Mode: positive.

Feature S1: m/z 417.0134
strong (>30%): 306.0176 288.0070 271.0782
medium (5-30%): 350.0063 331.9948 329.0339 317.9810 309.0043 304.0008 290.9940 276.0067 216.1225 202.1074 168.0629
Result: Unknown. Retention time: 178 s.

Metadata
Sample origin: Alternaria
Instrument: Q Exactive
Study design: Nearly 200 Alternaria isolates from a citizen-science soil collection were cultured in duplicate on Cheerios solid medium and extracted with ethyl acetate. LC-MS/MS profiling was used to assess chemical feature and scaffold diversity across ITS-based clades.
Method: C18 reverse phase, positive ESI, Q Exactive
Time: 3 weeks
Material: fungal culture extract
Extract: ethyl acetate
Data set: Chemical and Genetic Fungal Diversity
